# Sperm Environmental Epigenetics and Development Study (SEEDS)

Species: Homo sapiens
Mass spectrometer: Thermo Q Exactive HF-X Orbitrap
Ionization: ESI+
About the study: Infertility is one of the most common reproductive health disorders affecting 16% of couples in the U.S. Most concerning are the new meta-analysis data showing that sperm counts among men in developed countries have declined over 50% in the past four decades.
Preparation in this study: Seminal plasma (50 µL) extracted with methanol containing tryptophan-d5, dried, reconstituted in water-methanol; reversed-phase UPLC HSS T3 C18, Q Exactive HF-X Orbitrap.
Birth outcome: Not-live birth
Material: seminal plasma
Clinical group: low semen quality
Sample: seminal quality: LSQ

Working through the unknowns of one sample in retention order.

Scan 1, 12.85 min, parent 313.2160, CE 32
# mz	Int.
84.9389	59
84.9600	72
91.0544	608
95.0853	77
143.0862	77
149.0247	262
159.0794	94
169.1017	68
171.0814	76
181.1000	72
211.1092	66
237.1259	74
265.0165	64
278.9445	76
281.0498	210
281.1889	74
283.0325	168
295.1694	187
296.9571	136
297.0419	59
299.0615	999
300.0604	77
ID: By mass alone: 169.1017 C13H13+, 143.0862 C11H11+, 95.0853 C7H11+, 91.0544 C7H7+. Often a marker: 91.0544 (benzyl or tropylium); isomers are possible. No formula scored well. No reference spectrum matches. The spectrum may be mixed.

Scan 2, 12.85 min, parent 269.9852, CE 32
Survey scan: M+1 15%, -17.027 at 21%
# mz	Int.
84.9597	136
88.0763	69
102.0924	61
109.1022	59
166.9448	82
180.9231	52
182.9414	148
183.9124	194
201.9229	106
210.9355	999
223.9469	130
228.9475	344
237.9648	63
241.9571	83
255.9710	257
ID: Likely inorganic or metal-containing ion. Estimated probability 0.80.

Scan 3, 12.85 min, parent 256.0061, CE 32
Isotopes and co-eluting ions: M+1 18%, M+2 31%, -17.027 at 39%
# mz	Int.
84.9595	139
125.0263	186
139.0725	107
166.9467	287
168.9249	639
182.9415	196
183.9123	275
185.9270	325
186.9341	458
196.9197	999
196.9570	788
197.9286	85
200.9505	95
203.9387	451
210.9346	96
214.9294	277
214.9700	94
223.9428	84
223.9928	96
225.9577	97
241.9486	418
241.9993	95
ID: Likely inorganic or metal-containing ion. Estimated probability 0.80.

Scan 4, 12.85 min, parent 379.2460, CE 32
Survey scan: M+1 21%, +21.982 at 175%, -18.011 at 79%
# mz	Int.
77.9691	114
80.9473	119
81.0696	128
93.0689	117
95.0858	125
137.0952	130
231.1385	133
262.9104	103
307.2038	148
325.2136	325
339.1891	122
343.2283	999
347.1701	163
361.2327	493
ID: Losses from the precursor: 3 H2O to 325.2136. By mass alone: 95.0858 C7H11+, 81.0696 C6H9+. No formula scored well. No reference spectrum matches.

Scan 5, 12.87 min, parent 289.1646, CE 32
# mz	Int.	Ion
55.0546	450	C4H7+
57.0701	84	C4H9+
70.0655	85
71.0856	66	C5H11+
83.0856	999	C6H11+
88.0757	231
89.0795	57
101.0962	249	C6H13O+
106.0865	310
107.0903	93
207.0871	52	C8H15O6+ (loss of C6H10)
271.2826	115
ID: Tentative composition C14H25O6+. Estimated probability 0.61. The spectrum may be mixed.
Chance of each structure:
  1,3,10,12-tetraoxacyclooctadecane-2,11-dione, O=C1OCCCCCCOC(=O)OCCCCCCO1 as [M+H]+, p=33%
  4-methyl-4-propan-2-yl-1,3-dioxolan-2-one, CC(C)C1(C)COC(=O)O1 as [2M+H]+, p=4%
  other, p=63%

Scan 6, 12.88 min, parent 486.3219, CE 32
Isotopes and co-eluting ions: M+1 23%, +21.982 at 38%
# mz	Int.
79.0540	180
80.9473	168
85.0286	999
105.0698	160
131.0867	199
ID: By mass alone: 105.0698 C8H9+, 85.0286 C4H5O2+, 79.0540 C6H7+. No formula scored well. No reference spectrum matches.

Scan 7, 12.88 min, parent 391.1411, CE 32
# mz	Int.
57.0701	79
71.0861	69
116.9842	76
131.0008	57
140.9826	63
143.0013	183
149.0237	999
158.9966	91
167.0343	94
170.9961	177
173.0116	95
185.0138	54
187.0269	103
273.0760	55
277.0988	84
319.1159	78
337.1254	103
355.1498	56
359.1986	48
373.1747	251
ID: By mass alone: 71.0861 C5H11+, 57.0701 C4H9+. No formula scored well. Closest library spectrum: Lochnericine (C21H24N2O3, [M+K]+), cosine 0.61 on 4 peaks; too weak to name it. The spectrum may be mixed.

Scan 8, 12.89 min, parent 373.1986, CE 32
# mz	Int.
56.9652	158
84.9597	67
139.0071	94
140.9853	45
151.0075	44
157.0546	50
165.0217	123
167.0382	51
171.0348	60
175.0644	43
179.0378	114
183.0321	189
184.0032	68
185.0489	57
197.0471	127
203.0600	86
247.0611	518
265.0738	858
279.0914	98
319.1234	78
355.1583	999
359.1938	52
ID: Composition C20H30NaO5+; not identified further. This scan alone may not settle the call. The spectrum may be mixed.

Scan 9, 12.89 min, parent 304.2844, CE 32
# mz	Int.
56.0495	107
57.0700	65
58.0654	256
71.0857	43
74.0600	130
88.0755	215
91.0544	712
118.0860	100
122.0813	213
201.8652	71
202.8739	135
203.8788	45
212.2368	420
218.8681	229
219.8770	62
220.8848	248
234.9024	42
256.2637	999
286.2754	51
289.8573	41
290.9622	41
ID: Formula candidates: C17H38NO3+, score 0.87. If C17H38NO3+: assigned ions: 256.2637 C16H34NO+, 212.2368 C14H30N+, 122.0813 C4H12NO3+, 118.0860 C5H12NO2+, 91.0544 C7H7+, 88.0755 C4H10NO+, 74.0600 C3H8NO+, 71.0857 C5H11+, 58.0654 C3H8N+, 57.0700 C4H9+, 56.0495 C3H6N+. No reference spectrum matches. The spectrum may be mixed.

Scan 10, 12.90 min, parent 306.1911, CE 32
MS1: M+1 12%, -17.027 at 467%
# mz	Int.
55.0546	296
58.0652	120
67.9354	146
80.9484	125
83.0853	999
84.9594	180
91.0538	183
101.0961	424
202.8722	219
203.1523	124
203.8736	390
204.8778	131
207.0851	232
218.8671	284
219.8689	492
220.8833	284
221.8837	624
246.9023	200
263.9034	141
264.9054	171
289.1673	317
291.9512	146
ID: Composition C14H28NO6+; not identified further. Another ion of the same compound would help confirm this.

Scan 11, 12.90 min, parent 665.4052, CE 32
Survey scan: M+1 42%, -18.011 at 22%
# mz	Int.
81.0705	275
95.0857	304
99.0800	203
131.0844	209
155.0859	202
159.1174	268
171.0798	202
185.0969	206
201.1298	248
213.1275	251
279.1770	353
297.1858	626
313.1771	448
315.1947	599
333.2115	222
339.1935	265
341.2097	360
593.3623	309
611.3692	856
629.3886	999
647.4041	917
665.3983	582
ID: By mass alone: 159.1174 C12H15+, 155.0859 C12H11+, 95.0857 C7H11+, 81.0705 C6H9+. No formula scored well. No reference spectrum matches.

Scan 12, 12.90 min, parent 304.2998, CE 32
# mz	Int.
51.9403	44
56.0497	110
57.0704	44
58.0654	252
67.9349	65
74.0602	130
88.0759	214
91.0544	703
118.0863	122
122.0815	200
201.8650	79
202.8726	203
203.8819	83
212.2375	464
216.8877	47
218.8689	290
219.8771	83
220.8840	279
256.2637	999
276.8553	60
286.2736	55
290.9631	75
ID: By mass alone: 91.0544 C7H7+, 88.0759 C4H10NO+, 74.0602 C3H8NO+, 58.0654 C3H8N+, 56.0497 C3H6N+. Often a marker: 91.0544 (benzyl or tropylium); isomers are possible. No formula scored well. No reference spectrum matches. The spectrum may be mixed.

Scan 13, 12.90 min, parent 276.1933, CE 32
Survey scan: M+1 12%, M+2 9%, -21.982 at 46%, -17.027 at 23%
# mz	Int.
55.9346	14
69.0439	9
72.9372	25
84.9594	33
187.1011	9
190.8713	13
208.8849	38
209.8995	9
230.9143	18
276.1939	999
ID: Likely inorganic or metal-containing ion. Estimated probability 0.80.

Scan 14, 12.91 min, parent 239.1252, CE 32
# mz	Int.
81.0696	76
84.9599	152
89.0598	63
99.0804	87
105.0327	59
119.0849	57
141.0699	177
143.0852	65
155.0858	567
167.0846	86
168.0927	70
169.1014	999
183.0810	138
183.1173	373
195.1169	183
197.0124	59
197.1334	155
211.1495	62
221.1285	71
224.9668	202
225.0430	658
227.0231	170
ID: Tentative composition C11H20NaO4+. This scan alone may not settle the call. The spectrum may be mixed.

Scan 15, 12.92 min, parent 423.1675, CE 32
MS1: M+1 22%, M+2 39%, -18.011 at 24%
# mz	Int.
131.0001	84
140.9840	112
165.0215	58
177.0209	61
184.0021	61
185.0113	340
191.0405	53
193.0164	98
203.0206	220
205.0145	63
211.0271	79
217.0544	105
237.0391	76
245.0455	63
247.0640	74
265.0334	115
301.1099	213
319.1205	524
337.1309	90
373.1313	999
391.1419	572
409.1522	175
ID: Likely metal adduct ion. Estimated probability 0.56.

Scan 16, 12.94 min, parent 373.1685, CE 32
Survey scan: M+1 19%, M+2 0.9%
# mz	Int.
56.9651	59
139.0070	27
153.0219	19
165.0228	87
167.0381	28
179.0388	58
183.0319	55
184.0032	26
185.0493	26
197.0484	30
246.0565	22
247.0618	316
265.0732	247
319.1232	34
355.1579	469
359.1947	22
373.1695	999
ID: Likely calcium adduct ion: CaC17H32NO3Cl+. Estimated probability 0.68.

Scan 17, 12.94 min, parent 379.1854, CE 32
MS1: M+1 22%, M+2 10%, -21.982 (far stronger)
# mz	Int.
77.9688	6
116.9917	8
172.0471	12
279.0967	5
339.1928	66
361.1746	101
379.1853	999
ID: Losses from the precursor: H2O to 361.1746. Formula candidates: C15H33NaO7P+, score 0.48. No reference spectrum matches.

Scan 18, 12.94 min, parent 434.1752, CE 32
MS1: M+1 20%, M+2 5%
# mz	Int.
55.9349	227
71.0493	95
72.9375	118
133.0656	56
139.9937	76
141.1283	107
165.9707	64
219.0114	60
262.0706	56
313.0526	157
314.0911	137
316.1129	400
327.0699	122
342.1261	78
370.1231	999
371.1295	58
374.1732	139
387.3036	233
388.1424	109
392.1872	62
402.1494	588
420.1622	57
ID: Likely iron adduct ion: FeC17H35N4O3Cl+. Estimated probability 0.60.

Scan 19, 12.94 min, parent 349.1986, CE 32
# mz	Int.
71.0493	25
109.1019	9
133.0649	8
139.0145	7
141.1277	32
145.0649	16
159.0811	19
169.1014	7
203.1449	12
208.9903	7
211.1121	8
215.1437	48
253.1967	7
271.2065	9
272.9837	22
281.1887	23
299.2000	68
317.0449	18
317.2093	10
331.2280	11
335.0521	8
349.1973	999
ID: By mass alone: 169.1014 C13H13+, 141.1277 C9H17O+, 139.0145 C5H3N2O3+, 71.0493 C4H7O+. No formula scored well. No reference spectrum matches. The spectrum may be mixed.

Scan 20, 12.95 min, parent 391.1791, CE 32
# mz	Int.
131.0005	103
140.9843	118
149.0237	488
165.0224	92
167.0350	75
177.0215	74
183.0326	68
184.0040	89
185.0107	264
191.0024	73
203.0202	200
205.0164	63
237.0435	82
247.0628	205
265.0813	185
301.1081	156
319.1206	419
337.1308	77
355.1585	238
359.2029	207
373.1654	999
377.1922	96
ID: Likely calcium adduct ion: CaC17H34NO4Cl+. Estimated probability 0.53. The spectrum may be mixed.

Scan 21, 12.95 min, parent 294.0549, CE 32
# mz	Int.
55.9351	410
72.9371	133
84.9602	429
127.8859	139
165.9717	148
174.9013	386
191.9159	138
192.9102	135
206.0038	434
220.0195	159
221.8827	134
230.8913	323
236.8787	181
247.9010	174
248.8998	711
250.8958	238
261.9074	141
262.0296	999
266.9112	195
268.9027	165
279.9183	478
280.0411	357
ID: Likely inorganic or metal-containing ion. Estimated probability 0.65.

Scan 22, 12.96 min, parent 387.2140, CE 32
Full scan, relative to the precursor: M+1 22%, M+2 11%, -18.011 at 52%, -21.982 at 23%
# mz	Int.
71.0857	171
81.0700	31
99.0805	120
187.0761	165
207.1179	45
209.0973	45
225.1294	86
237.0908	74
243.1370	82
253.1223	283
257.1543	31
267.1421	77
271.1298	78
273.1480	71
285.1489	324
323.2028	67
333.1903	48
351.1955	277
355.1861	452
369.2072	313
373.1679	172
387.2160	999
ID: Tentative composition C21H32NaO5+.
